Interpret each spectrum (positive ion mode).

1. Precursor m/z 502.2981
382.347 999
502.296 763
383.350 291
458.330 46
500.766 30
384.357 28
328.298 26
Best ion formula, uncertain: C27H45NNaO4S+. This scan alone may not settle the call. It comes off at 238 s.

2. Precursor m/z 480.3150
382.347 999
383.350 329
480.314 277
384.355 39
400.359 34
Ion C27H46NO4S+, likely [M+H]+ of C27H45NO4S; structure open. Class: Steroids and steroid derivatives. It comes off at 238 s.

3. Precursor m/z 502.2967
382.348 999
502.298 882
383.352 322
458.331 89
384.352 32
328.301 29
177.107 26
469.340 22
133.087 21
Best ion formula, uncertain: C27H45NNaO4S+. This scan alone may not settle the call. It comes off at 238 s.

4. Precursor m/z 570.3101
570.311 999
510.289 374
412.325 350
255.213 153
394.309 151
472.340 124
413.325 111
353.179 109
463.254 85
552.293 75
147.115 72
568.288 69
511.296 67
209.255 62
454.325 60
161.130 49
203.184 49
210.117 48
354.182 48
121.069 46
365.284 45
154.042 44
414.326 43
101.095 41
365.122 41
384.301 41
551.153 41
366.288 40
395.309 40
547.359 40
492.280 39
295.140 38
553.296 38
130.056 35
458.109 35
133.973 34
Precursor loses C2H4O2 to 510.289. Ion C29H48NO8S+, likely [M+H]+ of C29H47NO8S; structure open. It comes off at 238 s.

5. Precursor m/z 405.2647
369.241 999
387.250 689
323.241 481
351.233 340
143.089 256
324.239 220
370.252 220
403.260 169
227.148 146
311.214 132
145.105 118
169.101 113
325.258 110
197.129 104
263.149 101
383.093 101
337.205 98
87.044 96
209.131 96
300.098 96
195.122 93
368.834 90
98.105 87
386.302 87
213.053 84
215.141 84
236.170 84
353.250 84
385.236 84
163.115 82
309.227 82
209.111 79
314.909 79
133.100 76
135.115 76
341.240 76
Precursor loses 2 H2O to 369.241, 3 H2O to 351.233. Fragment formulas: 387.250 C24H35O4+, 369.241 C24H33O3+, 351.233 C24H31O2+. Ion C24H37O5+, likely [M+H]+ of C24H36O5; structure open. It comes off at 238 s.
Possible structures for C24H36O5 [M+H]+ (probability): 2beta,3beta-Dihydroxy-6-oxo-5alpha-chol-7-en-24-oic acid, CC(CCC(=O)O)C1CCC2C3=CC(=O)C4CC(O)C(O)CC4(C)C3CCC21C: 6% | 3alpha,11-Dihydroxy-12-oxo-5beta-chol-9(11)-en-24-oic Acid, CC(CCC(=O)O)C1CCC2C3CCC4CC(O)CCC4(C)C3=C(O)C(=O)C12C: 5% | 3alpha-Hydroxy-1,7-dioxo-5beta-cholan-24-oic Acid, CC(CCC(=O)O)C1CCC2C3C(=O)CC4CC(O)CC(=O)C4(C)C3CCC12C: 5% | something else: 84%

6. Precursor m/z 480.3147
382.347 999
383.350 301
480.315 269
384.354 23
Ion C27H46NO4S+, likely [M+H]+ of C27H45NO4S; structure open. It comes off at 239 s.

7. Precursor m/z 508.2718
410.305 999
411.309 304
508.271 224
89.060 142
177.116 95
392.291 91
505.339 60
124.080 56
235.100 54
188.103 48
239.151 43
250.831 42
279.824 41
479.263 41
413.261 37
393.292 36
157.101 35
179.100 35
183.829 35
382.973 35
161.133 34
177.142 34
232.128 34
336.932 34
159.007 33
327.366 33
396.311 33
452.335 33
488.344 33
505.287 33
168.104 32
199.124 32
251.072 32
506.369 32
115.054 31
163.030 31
Best ion formula, uncertain: C27H42NO6S+. Class: Steroids and steroid derivatives. It comes off at 239 s.

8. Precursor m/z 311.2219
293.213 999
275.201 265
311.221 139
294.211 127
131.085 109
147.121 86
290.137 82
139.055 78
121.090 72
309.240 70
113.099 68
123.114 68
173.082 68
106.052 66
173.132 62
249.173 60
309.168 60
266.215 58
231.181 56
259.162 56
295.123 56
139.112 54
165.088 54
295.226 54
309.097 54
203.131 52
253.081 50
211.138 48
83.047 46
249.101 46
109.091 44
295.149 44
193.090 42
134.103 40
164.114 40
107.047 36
Precursor loses 2 H2O to 275.201. Best ion formula, uncertain: C18H31O4+. It comes off at 242 s.

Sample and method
Species: Homo sapiens
Instrument: maXis impact HD
This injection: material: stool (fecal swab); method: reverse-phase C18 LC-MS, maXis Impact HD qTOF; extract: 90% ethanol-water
Study: American Gut Phase 1 - Metabolomics
